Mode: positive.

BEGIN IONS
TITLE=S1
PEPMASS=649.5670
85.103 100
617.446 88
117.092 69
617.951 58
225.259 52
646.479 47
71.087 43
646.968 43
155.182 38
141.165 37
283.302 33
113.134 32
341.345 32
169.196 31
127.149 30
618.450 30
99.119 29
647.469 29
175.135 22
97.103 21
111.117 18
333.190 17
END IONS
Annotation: By mass alone: 169.196 C12H25+, 127.149 C9H19+, 117.092 C6H13O2+, 111.117 C8H15+. No confident formula. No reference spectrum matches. Retention time: 673 s.

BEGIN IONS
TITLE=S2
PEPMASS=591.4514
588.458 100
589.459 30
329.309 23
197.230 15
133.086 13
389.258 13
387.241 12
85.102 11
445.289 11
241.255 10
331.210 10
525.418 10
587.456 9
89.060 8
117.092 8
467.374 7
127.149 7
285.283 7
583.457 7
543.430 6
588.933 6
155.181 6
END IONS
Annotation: By mass alone: 89.060 C4H9O2+, 85.102 C6H13+. No confident formula. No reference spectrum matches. Retention time: 705 s.

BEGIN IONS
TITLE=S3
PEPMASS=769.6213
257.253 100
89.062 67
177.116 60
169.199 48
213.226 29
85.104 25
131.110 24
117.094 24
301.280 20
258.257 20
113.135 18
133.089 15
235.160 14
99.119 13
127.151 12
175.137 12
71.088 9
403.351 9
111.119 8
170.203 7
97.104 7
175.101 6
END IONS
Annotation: Tentative composition C44H86N2O6P+. This spectrum alone may not be enough to confirm it. Much of the strong signal is not assigned to this ion. Retention time: 573 s.

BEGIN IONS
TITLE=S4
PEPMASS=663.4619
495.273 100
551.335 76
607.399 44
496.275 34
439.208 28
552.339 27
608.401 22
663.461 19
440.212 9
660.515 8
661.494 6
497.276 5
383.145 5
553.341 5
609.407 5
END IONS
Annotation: Mass differences fit C4H8 to 607.399. Ranked ion formulas (unconfirmed): C35H68O9P+ 0.10. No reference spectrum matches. Retention time: 709 s.

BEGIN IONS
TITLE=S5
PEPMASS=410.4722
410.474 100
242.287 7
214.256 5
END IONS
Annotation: Tentative composition C28H60N+. A better scan would help confirm this. Retention time: 791 s.

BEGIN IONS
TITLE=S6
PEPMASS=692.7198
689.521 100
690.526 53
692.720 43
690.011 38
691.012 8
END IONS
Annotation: Reads as inorganic or metal-containing ion. Retention time: 773 s.

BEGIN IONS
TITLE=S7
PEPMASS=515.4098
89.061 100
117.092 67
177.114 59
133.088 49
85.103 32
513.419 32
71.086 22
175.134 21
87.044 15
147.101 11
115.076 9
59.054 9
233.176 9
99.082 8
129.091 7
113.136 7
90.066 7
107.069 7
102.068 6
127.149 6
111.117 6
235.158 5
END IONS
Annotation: By mass alone: 129.091 C7H13O2+, 127.149 C9H19+, 111.117 C8H15+, 87.044 C4H7O2+. No confident formula. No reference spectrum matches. Retention time: 659 s.

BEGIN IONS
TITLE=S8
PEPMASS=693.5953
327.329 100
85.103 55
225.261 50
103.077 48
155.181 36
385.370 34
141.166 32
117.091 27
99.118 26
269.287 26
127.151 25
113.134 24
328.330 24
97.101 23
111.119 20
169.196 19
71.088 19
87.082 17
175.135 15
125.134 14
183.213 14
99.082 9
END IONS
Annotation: By mass alone: 117.091 C6H13O2+, 97.101 C7H13+. No confident formula. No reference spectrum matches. Retention time: 665 s.

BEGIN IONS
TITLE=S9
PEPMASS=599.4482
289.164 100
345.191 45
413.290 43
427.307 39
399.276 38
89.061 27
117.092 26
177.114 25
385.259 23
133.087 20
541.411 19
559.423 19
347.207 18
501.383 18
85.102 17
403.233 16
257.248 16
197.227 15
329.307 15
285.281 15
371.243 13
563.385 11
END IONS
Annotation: No confident formula. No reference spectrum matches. Retention time: 660 s.

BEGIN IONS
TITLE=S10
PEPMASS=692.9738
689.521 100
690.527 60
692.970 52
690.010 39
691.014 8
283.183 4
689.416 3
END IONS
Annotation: Reads as inorganic or metal-containing ion. Retention time: 774 s.

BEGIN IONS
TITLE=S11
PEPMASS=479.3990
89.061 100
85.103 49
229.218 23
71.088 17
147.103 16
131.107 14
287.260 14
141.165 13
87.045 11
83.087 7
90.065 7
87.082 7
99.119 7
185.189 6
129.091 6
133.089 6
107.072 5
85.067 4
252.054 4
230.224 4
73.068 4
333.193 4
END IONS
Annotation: By mass alone: 131.107 C7H15O2+, 129.091 C7H13O2+. No confident formula. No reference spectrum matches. Retention time: 503 s.

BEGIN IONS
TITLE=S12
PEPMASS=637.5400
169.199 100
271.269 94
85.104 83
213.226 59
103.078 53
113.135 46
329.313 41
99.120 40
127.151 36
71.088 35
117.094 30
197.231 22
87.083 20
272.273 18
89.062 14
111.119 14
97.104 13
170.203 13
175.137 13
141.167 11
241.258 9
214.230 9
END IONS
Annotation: Tentative composition C39H73O6+. Another ion of the same compound would help confirm this. Much of the strong signal is not assigned to this ion. Retention time: 592 s.

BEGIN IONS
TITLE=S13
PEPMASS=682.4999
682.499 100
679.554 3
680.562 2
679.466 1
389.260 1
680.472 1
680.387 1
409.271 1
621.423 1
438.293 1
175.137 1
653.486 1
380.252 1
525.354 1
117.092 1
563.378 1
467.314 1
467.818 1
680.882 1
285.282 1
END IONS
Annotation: Reads as inorganic or metal-containing ion. A better scan would help confirm this. Retention time: 722 s.

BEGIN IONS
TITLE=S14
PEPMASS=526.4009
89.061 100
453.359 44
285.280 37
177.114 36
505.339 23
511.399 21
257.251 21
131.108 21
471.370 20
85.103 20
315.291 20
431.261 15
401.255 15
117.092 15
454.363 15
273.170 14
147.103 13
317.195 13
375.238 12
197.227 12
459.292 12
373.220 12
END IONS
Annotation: No confident formula. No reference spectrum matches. Retention time: 658 s.

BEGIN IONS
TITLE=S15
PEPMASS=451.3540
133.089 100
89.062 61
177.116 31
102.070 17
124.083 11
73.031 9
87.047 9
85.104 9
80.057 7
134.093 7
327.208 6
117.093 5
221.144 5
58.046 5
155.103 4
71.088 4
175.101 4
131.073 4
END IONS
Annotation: Tentative composition C29H48NaO2+. Another ion of the same compound would help confirm this. Much of the strong signal is not assigned to this ion. Retention time: 563 s.

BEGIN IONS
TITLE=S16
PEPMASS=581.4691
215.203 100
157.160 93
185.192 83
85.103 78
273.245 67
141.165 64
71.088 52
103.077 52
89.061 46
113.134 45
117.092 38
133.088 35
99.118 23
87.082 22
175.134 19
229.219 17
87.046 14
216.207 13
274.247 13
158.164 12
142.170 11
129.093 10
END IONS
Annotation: No confident formula. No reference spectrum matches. Retention time: 515 s.

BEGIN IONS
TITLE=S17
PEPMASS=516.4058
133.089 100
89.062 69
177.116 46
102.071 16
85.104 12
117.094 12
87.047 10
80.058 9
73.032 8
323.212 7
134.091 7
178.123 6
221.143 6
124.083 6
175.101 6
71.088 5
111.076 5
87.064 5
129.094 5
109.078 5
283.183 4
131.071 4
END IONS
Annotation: Tentative composition C32H54NO4+. Retention time: 601 s.

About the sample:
Source given for the study: food metagenome
Acquired on: maXis
Sample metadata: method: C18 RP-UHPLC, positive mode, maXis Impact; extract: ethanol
Study: GFOP - Food - Plate8 normalLQ
